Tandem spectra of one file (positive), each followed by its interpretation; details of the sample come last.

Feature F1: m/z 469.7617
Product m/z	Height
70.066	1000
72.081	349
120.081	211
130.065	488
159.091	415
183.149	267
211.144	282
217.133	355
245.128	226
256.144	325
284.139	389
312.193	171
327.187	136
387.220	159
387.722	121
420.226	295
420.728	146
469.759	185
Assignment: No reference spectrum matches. No formula scored well. Fragments with one fitting formula: 159.091 C10H11N2+, 130.065 C9H8N+, 120.081 C8H10N+, 72.081 C4H10N+, 70.066 C4H8N+. Possible markers: 159.091 (tryptophan immonium), 130.065 (indole methylene), 120.081 (phenylalanine immonium). Elutes at 8.5 min.

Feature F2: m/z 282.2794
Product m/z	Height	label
83.086	58	C6H11+
95.085	58	C7H11+
97.065	38	C6H9O+
97.102	68	C7H13+
100.076	51	C5H10NO+
107.085	43	C8H11+
109.101	48	C8H13+
111.116	54	C8H15+
114.091	54	C6H12NO+
128.107	53	C7H14NO+
135.117	50	C10H15+
247.241	139	C18H31+ (loss of H2O + NH3)
265.253	174	C18H33O+ (loss of NH3)
266.255	61
282.279	1000	precursor
Assignment: Tentatively the lipid FA 18:1 amide (C18H35NO, [M+H]+). Elutes at 14.0 min.

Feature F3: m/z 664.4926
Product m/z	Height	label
115.087	43
184.073	1000	C5H15NO4P+
185.076	48
664.491	316	precursor
Assignment: Tentatively the lipid PC 27:0 (C35H70NO8P, [M+H]+). Elutes at 14.3 min.

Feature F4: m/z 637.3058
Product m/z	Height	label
83.049	37	C5H7O+
147.116	175	C11H15+
148.120	22
163.015	26	C5H8O4P+
189.163	26	C14H21+
239.046	92	C11H12O4P+
295.109	32
337.023	583	C11H15O8P2+
338.027	80
393.086	476	C15H23O8P2+
394.089	77
469.118	93	C21H27O8P2+
470.121	22
525.180	231	C25H35O8P2+
526.183	66
581.243	336	C29H43O8P2+ (loss of C4H8)
582.246	108
637.305	1000	precursor
Assignment: Ion formula probably C33H51O8P2+. Elutes at 15.0 min.

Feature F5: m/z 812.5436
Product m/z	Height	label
86.096	75	C5H12N+
184.073	1000	C5H15NO4P+
185.076	76
551.540	65	C36H71O3+
552.541	40
629.475	302
630.479	130
808.621	38
809.624	47
810.630	47
812.541	257	precursor
Assignment: Ion C44H79NO10P+, likely [M+H]+ of C44H78NO10P; structure open. Likely class: Glycerophospholipids. Elutes at 15.7 min.

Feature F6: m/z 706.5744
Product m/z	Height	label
115.086	180
116.070	51	C5H10NO2+
184.073	1000	C5H15NO4P+
563.506	73	C36H67O4+
706.573	218	precursor
Assignment: Probably PC O-31:0, C39H80NO7P, as [M+H]+. Elutes at 16.0 min.

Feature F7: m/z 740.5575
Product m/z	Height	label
86.097	46	C5H12N+
124.999	33
146.981	72
184.073	1000	C5H15NO4P+
185.077	36
740.557	124	precursor
Assignment: Probably PC O-34:4, C42H78NO7P, as [M+H]+. Elutes at 16.6 min.

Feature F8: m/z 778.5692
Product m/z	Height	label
168.078	200
184.073	1000
185.076	60
264.268	49	C18H34N+
282.279	103	C18H36NO+
283.281	35
300.289	49	C18H38NO2+
584.527	40
602.536	177
603.540	53
778.569	74	precursor
Assignment: Ion formula probably C43H82NNaO7P+. Another ion of the same compound would help confirm this. Elutes at 16.7 min.

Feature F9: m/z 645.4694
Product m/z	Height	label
81.070	96	C6H9+
83.086	77	C6H11+
93.070	62	C7H9+
95.086	183	C7H11+
97.102	54	C7H13+
107.085	61	C8H11+
109.101	104	C8H13+
119.085	45	C9H11+
121.101	100	C9H13+
129.054	252	C6H9O3+
131.086	44	C10H11+
133.101	58	C10H13+
135.117	58	C10H15+
472.452	43
503.446	1000
504.449	402
505.452	70
645.469	120	precursor
Assignment: Ion formula probably C37H66NaO7+. Elutes at 16.9 min.

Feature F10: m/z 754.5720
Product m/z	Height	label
146.981	111
168.078	508	C5H15NO3P+
184.073	1000	C5H15NO4P+
752.520	60
752.594	81
754.572	138	precursor
Assignment: Ion formula probably C43H81NO7P+. Elutes at 17.0 min.

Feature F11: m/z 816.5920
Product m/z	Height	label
86.097	39
146.982	67	C2H5NaO4P+
184.073	1000
185.076	50
635.539	38
759.530	102	C43H77NaO7P+ (loss of C3H7N)
760.531	48
816.588	53	precursor
Assignment: Ion formula probably C46H84NNaO7P+. Likely class: Glycerophospholipids. Elutes at 17.2 min.

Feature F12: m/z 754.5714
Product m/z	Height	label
85.101	34
86.097	85	C5H12N+
125.000	38
146.981	179
168.078	193	C5H15NO3P+
184.073	1000	C5H15NO4P+
185.077	56
549.522	46	C36H69O3+
613.520	31
695.497	40
750.600	58
751.601	76
752.602	50
754.572	350	precursor
Assignment: Ion formula probably C43H81NO7P+. Elutes at 17.6 min.

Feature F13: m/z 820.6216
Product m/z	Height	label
86.097	49	C5H12N+
146.981	94
184.073	1000	C5H15NO4P+
185.076	56
818.602	117
820.618	145	precursor
Assignment: Ion C48H87NO7P+, likely [M+H]+ of C48H86NO7P; structure open. Likely class: Glycerophospholipids. This scan alone may not settle the call. Elutes at 17.7 min.

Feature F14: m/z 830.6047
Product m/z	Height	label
86.097	58	C5H12N+
146.982	104	C2H5NaO4P+
184.073	1000
185.077	60
670.635	33
771.527	41	C44H77NaO7P+ (loss of C3H9N)
826.633	35
827.631	33
828.642	36
830.601	164	precursor
Assignment: Ion formula probably C47H86NNaO7P+. Another ion of the same compound would help confirm this. Elutes at 17.8 min.

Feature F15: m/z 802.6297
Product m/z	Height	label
86.097	32
104.107	126	C5H14NO+
132.102	38
168.077	35
184.073	1000	C5H15NO4P+
185.076	86
186.077	34
798.632	39
799.634	34
800.604	134
802.628	53	precursor
Assignment: Probably PC 37:1, C45H88NO8P, as [M+H]+. This scan alone may not settle the call. Elutes at 17.8 min.

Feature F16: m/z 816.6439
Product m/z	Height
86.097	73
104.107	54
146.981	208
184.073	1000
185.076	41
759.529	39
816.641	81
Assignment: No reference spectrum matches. No formula scored well. Fragments with one fitting formula: 104.107 C5H14NO+, 86.097 C5H12N+. Elutes at 17.9 min.

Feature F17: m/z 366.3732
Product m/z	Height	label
69.071	48	C5H9+
81.070	34	C6H9+
83.086	103	C6H11+
93.070	39	C7H9+
95.086	57	C7H11+
97.101	91	C7H13+
100.076	45	C5H10NO+
109.101	32	C8H13+
111.081	35	C7H11O+
111.117	37	C8H15+
114.091	44	C6H12NO+
121.101	43	C9H13+
135.117	45	C10H15+
149.132	33	C11H17+
331.336	54	C24H43+ (loss of H2O + NH3)
349.346	225	C24H45O+ (loss of NH3)
350.349	56
366.372	1000	precursor
Assignment: Ion C24H48NO+, likely [M+H]+ of C24H47NO; structure open. Elutes at 18.0 min.

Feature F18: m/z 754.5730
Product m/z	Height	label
85.101	79	C6H13+
86.096	127	C5H12N+
104.107	30
124.999	30
146.982	246
168.078	51	C5H15NO3P+
184.073	1000	C5H15NO4P+
185.076	58
549.524	41	C36H69O3+
695.500	40	C40H72O7P+ (loss of C3H9N)
754.572	327	precursor
Assignment: Ion formula probably C43H81NO7P+. Elutes at 18.1 min.

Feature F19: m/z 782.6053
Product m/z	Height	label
86.096	48	C5H12N+
125.000	31
146.981	90
168.078	108	C5H15NO3P+
184.073	1000	C5H15NO4P+
185.077	37
780.585	118
782.603	151	precursor
Assignment: Ion formula probably C45H85NO7P+. Elutes at 18.1 min.

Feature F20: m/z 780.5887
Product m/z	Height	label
86.097	68	C5H12N+
146.981	140
168.078	284	C5H15NO3P+
184.073	1000	C5H15NO4P+
185.077	49
778.611	65
780.585	169	precursor
Assignment: Ion C45H83NO7P+, likely [M+H]+ of C45H82NO7P; structure open. Likely class: Glycerophospholipids. Elutes at 18.3 min.

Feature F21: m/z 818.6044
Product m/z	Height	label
86.097	91	C5H12N+
146.982	185
184.073	1000	C5H15NO4P+
185.077	54
759.532	39
818.603	207	precursor
Assignment: Ion C48H85NO7P+, likely [M+H]+ of C48H84NO7P; structure open. Likely class: Glycerophospholipids. Elutes at 18.5 min.

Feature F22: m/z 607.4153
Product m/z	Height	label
105.070	202	C8H9+
119.085	442	C9H11+
121.101	320	C9H13+
133.101	1000	C10H13+
143.085	203	C11H11+
145.101	437	C11H13+
149.096	216	C10H13O+
157.101	372	C12H13+
159.116	230	C12H15+
171.116	437	C13H15+
173.132	512	C13H17+
175.148	312	C13H19+
197.132	249	C15H17+
199.148	338	C15H19+
209.132	228	C16H17+
263.179	250	C20H23+
561.409	202	C41H53O+ (loss of CH2O2)
607.414	216	precursor
Assignment: Ion formula probably C42H55O3+. Elutes at 19.4 min.

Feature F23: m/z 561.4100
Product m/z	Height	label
105.070	229	C8H9+
119.086	328	C9H11+
121.101	194	C9H13+
133.101	1000	C10H13+
143.085	222	C11H11+
145.101	371	C11H13+
157.100	406	C12H13+
159.117	183	C12H15+
171.116	374	C13H15+
173.132	568	C13H17+
183.116	187	C14H15+
197.132	194	C15H17+
199.148	433	C15H19+
209.132	176	C16H17+
221.132	180	C17H17+
263.179	275	C20H23+
470.355	249	C34H46O+•
561.410	230	precursor
Assignment: Ion formula probably C41H53O+. Likely class: Prenol lipids. Elutes at 19.4 min.

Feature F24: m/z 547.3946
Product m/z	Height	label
105.070	168	C8H9+
107.086	124	C8H11+
119.085	318	C9H11+
121.101	134	C9H13+
133.101	1000	C10H13+
143.085	180	C11H11+
145.101	337	C11H13+
147.117	169	C11H15+
157.101	416	C12H13+
158.108	164
159.116	140	C12H15+
171.117	344	C13H15+
173.132	455	C13H17+
197.133	135	C15H17+
199.148	313	C15H19+
209.133	132	C16H17+
265.195	125	C20H25+
547.394	179	precursor
Assignment: Ion formula probably C40H51O+. Likely class: Prenol lipids. Elutes at 19.8 min.

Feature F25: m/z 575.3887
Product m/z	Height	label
105.070	231	C8H9+
119.086	307	C9H11+
121.101	217	C9H13+
133.101	1000	C10H13+
135.117	157	C10H15+
143.086	255	C11H11+
145.101	372	C11H13+
147.117	151	C11H15+
157.101	420	C12H13+
159.117	191	C12H15+
171.116	396	C13H15+
173.132	517	C13H17+
187.148	165	C14H19+
197.133	161	C15H17+
199.148	388	C15H19+
209.133	167	C16H17+
221.132	161	C17H17+
263.179	288	C20H23+
Assignment: Ion formula probably C41H51O2+. Elutes at 19.9 min.

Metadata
Source: Axinella (sponge)
Method: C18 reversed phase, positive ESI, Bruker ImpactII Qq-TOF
Setting: Solomon Islands
Material: frozen sponge tissue
Extract: dichloromethane-methanol (1:1)
Project: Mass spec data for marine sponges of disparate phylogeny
Tags: Marine sponge, Natural products
Repository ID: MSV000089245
